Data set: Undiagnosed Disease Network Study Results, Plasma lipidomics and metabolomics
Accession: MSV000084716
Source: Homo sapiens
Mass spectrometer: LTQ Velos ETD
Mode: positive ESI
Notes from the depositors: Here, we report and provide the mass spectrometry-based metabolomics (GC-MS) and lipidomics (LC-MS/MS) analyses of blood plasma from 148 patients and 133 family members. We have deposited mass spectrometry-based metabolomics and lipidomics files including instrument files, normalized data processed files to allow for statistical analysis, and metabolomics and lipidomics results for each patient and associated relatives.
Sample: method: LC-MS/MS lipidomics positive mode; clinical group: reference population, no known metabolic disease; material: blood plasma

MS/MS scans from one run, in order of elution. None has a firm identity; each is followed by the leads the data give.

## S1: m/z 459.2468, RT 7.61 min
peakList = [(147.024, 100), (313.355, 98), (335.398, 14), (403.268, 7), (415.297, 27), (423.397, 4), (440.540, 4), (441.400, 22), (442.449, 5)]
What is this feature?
Tentative composition C21H41NaO7P+. This scan alone may not settle the call.

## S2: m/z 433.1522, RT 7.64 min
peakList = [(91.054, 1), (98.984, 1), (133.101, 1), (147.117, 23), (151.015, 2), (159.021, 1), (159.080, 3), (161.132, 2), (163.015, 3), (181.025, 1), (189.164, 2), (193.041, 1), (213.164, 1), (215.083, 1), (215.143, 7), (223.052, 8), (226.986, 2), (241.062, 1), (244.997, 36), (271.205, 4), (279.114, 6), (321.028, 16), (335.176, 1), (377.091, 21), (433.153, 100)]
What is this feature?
Candidate ion formulas, none certain: C24H27NaO4P+ 0.14. Mass differences fit C4H8 to 377.091. Small ions: 161.132 C12H17+, 147.117 C11H15+.

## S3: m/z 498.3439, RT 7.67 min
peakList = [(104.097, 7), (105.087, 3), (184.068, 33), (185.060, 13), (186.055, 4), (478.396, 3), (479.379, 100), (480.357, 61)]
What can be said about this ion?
Tentative composition C24H51NO7P+. The selected precursor is its M+2 isotope peak.

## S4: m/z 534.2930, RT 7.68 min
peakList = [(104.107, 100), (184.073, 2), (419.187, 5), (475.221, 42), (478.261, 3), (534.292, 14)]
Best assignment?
A weak lead: LPC 16:0, C24H50NO7P, [M+K]+.
Fragment ions: 104.107 C5H14NO+ | 475.221 C21H41KO7P+ (C3H9N lost) | 534.292 C24H50KNO7P+ precursor

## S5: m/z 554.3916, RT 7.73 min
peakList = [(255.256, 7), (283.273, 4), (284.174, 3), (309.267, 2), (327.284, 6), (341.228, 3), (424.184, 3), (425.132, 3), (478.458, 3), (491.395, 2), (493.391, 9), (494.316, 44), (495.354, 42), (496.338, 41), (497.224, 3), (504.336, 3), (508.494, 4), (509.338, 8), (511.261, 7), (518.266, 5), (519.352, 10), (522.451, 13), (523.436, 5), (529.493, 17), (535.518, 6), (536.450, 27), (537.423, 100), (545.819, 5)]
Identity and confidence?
Tentative composition C26H57N3O7P+. This scan alone may not settle the call.

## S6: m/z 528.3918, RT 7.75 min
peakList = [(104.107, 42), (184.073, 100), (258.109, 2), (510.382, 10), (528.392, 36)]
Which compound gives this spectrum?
Mass differences fit H2O to 510.382. Small ions: 104.107 C5H14NO+.

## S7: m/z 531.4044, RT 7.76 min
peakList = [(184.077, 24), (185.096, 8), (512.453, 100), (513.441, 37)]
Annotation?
Tentative composition C33H55O5+. This scan alone may not settle the call. Some main peaks are unassigned, so the spectrum may be mixed.

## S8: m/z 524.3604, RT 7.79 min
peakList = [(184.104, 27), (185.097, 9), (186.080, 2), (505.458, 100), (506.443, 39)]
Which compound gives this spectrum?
Ion formula C26H53NO7P+; adduct and structure open. The selected precursor is its M+2 isotope peak.

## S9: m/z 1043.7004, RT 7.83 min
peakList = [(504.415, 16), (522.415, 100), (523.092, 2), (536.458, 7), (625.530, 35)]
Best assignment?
Tentative composition C52H105N2O14P2+. This scan alone may not settle the call. Some main peaks are unassigned, so the spectrum may be mixed.

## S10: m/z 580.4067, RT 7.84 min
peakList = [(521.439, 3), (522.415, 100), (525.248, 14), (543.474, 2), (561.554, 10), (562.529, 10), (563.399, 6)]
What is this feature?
Tentative composition C28H59N3O7P+. This scan alone may not settle the call.

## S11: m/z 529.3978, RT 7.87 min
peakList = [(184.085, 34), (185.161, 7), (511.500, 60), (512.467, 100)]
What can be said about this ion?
Tentative composition C32H53N2O4+. This scan alone may not settle the call. Some main peaks are unassigned, so the spectrum may be mixed.

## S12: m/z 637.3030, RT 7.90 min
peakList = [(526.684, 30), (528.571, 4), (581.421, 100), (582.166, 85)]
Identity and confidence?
Tentative composition C33H51O8P2+. This ion alone may not settle the call. Some main peaks are unassigned, so the spectrum may be mixed.

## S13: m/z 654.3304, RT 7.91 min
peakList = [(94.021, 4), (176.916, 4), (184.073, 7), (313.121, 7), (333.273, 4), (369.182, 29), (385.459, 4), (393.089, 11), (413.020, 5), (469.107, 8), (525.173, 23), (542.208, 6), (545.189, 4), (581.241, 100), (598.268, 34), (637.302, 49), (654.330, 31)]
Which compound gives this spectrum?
Tentative composition C33H54NO8P2+. This scan alone may not settle the call.
Fragment ions: 184.073 C5H15NO4P+ | 313.121 C22H17O2+ | 369.182 C19H30O5P+ | 393.089 C18H21NO5P2+• | 581.241 C29H43O8P2+ (C4H11N lost) | 598.268 C29H46NO8P2+ (C4H8 lost) | 637.302 C33H51O8P2+ (NH3 lost) | 654.330 C33H54NO8P2+ precursor

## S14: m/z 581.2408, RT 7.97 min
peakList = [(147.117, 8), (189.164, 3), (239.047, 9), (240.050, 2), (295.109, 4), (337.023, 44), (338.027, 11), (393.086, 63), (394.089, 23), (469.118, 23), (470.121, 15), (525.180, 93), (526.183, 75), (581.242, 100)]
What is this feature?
Mass differences fit C4H8 to 525.180. Small ions: 147.117 C11H15+.

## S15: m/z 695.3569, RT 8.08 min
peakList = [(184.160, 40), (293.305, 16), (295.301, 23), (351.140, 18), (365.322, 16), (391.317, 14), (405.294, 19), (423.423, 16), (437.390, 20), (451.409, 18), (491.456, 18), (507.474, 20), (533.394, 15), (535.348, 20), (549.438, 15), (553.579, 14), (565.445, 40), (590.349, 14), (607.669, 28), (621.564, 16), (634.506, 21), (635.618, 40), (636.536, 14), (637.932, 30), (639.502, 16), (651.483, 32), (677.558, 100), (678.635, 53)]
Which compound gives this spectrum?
Tentative composition C35H57N2O8P2+. This ion alone may not settle the call. Some main peaks are unassigned, so the spectrum may be mixed.

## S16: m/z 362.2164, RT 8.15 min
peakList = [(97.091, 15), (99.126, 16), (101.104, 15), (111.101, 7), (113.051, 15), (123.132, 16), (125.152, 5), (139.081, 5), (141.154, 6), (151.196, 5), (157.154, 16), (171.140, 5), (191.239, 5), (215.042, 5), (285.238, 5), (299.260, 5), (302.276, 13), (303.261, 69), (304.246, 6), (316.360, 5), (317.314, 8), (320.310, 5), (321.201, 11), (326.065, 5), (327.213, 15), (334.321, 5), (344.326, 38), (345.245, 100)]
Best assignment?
Ion formula C17H32NO7+; adduct and structure open. This scan alone may not settle the call. Some main peaks are unassigned, so the spectrum may be mixed.

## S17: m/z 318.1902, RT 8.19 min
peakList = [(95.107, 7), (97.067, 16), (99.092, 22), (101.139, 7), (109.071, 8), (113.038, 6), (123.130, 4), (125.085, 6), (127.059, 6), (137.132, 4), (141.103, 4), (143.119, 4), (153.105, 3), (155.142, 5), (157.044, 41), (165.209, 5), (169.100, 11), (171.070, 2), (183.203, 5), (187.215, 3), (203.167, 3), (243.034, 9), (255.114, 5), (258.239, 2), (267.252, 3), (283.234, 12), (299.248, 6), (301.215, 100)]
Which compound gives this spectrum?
Ion formula C15H28NO6+; adduct and structure open. This scan alone may not settle the call. Some main peaks are unassigned, so the spectrum may be mixed.

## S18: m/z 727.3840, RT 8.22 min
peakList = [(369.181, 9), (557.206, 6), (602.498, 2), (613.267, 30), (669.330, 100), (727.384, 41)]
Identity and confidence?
Candidate ion formulas, none certain: C32H59N2O16+ 0.23.

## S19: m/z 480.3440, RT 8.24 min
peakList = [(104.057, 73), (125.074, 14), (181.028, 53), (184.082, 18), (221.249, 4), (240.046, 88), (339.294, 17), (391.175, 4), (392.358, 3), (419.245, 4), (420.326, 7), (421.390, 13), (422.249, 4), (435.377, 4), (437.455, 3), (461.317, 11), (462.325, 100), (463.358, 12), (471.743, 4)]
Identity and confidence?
Tentative composition C24H51NO6P+. This scan alone may not settle the call.
